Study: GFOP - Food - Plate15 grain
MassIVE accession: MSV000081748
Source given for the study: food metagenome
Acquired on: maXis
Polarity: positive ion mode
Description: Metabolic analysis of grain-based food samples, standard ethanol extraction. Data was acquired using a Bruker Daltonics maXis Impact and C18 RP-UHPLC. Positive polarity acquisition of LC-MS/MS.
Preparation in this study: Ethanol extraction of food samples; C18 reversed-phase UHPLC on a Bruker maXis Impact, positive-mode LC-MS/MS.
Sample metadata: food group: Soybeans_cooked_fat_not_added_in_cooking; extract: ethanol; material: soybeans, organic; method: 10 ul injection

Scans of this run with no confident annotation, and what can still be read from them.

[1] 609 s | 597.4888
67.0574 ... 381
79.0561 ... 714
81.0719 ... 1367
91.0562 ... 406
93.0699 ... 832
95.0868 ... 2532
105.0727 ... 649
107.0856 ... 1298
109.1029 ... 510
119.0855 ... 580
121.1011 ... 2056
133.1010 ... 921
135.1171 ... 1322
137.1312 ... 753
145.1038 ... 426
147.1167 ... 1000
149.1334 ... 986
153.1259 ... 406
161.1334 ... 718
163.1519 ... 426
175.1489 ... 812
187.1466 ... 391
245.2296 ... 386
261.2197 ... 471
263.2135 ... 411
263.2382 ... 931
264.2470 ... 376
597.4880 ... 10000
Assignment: Ion formula probably C39H65O4+.
Peak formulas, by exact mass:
m/z 93.0699 C7H9+
m/z 95.0868 C7H11+
m/z 107.0856 C8H11+
m/z 119.0855 C9H11+
m/z 121.1011 C9H13+
m/z 133.1010 C10H13+
m/z 135.1171 C10H15+
m/z 147.1167 C11H15+
m/z 149.1334 C11H17+
m/z 161.1334 C12H17+
m/z 175.1489 C13H19+
m/z 263.2382 C18H31O+
m/z 597.4880 C39H65O4+ (precursor)

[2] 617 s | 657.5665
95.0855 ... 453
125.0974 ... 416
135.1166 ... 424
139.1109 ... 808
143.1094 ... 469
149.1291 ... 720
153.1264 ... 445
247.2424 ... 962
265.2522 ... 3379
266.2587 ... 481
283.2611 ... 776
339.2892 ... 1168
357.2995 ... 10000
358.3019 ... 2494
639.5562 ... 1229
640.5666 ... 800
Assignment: The ion is C39H77O7+.

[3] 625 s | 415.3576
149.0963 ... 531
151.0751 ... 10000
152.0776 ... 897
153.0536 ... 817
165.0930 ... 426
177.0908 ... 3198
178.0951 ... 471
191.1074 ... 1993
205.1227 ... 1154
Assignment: Ion formula probably C28H47O2+. Likely class: Prenol lipids.
Ranked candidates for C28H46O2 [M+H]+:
CC(C)=CCCC(C)CCCC(C)CCCC1(C)CCc2cc(O)c(C)c(C)c2O1: 0.28
CC(C)=CCCC(C)CCCC(C)CCCC1(C)CCc2c(C)c(O)cc(C)c2O1: 0.13
something else: 0.59
Peak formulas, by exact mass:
m/z 149.0963 C10H13O+
m/z 151.0751 C9H11O2+
m/z 177.0908 C11H13O2+
m/z 191.1074 C12H15O2+
m/z 205.1227 C13H17O2+

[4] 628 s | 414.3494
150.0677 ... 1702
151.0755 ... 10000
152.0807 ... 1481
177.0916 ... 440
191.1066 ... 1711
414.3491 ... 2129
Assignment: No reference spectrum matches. Candidate ion formulas, none certain: C24H49NO2P+ (score 0.13, explains 69%).

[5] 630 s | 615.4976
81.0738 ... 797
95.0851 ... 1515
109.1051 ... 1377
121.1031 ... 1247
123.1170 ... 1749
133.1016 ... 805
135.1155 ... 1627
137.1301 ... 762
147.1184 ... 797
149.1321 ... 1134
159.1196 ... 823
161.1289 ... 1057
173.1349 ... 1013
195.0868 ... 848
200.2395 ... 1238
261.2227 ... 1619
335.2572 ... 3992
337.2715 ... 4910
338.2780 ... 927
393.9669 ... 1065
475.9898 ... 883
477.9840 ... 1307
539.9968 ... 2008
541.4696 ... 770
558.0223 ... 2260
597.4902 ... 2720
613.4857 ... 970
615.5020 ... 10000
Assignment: The ion is C39H67O5+.

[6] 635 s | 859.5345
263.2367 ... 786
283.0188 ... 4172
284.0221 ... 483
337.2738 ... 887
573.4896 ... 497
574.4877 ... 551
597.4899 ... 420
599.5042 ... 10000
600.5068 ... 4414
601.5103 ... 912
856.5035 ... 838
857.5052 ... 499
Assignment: Tentatively the lipid PI 36:4 (C45H79O13P, [M+H]+).
Peak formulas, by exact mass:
m/z 263.2367 C18H31O+
m/z 337.2738 C21H37O3+
m/z 573.4896 C37H65O4+
m/z 597.4899 C39H65O4+
m/z 599.5042 C39H67O4+

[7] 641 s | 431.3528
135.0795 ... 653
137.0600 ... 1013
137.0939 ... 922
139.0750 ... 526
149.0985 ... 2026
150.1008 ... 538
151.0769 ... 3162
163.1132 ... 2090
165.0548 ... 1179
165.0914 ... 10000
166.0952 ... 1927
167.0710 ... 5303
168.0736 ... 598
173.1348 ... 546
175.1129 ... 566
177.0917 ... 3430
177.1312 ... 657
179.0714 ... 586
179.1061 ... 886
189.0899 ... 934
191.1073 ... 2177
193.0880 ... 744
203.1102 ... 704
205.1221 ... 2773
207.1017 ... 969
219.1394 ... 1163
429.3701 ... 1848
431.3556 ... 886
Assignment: Ion formula probably C28H47O3+. This scan alone may not settle the call.
Ranked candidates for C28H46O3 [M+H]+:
CC1=C(C)C2=C(CCC(C)(CCCC(C)CCCC(C)CCCC(C)C)O2)C(=O)C1=O: 0.07
CC(=CCC1=C(O)C(C)=C(C)C(=O)C1=O)CCCC(C)CCCC(C)CCCC(C)C: 0.04
Cc1c(O)cc2c(c1C)OC(C)(CCCC(C)CCCC(C)CCCC(C)C)CC2=O: 0.03
something else: 0.86
Peak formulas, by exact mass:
m/z 137.0600 C8H9O2+
m/z 139.0750 C8H11O2+
m/z 165.0548 C9H9O3+
m/z 165.0914 C10H13O2+
m/z 167.0710 C9H11O3+
m/z 175.1129 C12H15O+
m/z 177.0917 C11H13O2+
m/z 179.0714 C10H11O3+
m/z 191.1073 C12H15O2+
m/z 205.1221 C13H17O2+
m/z 207.1017 C12H15O3+
m/z 219.1394 C14H19O2+
m/z 431.3556 C28H47O3+ (precursor)

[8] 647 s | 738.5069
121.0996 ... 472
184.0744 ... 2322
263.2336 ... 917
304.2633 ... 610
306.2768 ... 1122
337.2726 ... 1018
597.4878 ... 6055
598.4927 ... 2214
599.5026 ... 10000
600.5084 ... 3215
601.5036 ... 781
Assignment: Ion formula probably C39H74NNaO8P+. Likely class: Glycerophospholipids. This scan alone may not settle the call.
Peak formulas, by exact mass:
m/z 304.2633 C20H34NO+
m/z 306.2768 C18H37NNaO+
m/z 337.2726 C19H38NaO3+
m/z 599.5026 C37H68NaO4+ (loss of C2H6NO4P)

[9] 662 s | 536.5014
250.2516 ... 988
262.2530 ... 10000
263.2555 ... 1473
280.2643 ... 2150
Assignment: Tentatively the lipid Cer 34:2;O2 (C34H65NO3, [M+H]+).
Peak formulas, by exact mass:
m/z 262.2530 C18H32N+
m/z 280.2643 C18H34NO+

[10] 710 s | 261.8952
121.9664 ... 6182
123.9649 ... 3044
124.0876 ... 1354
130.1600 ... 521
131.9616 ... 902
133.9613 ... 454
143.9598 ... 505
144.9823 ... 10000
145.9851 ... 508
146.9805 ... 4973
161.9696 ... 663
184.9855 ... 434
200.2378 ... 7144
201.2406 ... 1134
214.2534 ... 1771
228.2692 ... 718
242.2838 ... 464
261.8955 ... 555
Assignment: Likely inorganic or metal-containing ion.

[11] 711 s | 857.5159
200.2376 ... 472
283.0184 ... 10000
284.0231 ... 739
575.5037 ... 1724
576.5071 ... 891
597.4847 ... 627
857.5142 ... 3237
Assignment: The ion is C43H79NaO13P+.

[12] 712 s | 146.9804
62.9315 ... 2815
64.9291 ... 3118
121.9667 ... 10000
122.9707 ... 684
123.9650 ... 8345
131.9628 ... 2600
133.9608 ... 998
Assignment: Likely inorganic or metal-containing ion.

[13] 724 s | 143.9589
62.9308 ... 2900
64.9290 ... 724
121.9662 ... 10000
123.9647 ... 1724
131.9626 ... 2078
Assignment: Likely inorganic or metal-containing ion.

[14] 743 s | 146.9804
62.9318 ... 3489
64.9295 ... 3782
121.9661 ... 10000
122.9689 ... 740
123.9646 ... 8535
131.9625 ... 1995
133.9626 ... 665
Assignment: Likely inorganic or metal-containing ion.

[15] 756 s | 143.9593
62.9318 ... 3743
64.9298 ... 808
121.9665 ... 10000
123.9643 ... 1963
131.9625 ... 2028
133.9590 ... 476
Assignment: Likely inorganic or metal-containing ion.

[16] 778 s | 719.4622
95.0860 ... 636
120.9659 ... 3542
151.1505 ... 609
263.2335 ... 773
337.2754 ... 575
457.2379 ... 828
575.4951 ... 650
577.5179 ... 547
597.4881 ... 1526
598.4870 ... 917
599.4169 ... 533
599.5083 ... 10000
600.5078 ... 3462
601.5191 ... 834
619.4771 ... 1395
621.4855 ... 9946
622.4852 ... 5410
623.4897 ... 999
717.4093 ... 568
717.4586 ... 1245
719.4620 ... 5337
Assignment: Ion formula probably C39H69NaO8P+. This ion alone may not settle the call.

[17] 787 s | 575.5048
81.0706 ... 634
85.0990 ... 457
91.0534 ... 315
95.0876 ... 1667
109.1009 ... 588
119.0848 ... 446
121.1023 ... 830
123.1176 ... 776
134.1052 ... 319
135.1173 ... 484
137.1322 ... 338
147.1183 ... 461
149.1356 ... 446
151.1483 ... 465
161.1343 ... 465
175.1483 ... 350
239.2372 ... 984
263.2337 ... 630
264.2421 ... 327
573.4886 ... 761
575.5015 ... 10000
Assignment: Ion formula probably C37H67O4+.

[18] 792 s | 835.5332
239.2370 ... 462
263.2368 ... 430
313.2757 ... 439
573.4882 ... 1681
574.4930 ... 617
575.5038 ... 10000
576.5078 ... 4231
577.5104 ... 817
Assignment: Tentatively the lipid PI 34:2 (C43H79O13P, [M+H]+).
Peak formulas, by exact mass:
m/z 239.2370 C16H31O+
m/z 263.2368 C18H31O+
m/z 313.2757 C19H37O3+
m/z 573.4882 C37H65O4+
m/z 575.5038 C37H67O4+

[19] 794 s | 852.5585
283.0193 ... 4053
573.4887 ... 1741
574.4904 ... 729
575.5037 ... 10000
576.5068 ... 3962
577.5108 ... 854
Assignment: Ion formula probably C43H83NO13P+.
Peak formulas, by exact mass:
m/z 573.4887 C37H65O4+
m/z 575.5037 C37H67O4+

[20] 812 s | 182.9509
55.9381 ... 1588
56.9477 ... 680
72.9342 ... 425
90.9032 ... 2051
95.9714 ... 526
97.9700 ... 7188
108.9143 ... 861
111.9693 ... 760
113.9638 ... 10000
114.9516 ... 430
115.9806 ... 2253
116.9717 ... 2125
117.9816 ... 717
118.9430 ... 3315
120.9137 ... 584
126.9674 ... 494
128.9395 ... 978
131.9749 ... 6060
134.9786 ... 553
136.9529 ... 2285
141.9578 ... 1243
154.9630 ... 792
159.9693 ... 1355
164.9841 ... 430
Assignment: Likely inorganic or metal-containing ion.

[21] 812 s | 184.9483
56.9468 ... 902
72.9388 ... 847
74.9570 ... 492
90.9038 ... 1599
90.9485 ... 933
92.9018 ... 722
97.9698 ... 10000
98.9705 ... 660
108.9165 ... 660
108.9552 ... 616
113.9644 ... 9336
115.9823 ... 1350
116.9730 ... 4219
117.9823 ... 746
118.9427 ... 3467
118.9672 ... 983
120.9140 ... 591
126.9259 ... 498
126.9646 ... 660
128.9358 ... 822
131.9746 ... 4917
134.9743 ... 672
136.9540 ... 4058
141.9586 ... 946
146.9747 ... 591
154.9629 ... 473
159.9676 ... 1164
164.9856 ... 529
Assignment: Likely inorganic or metal-containing ion.
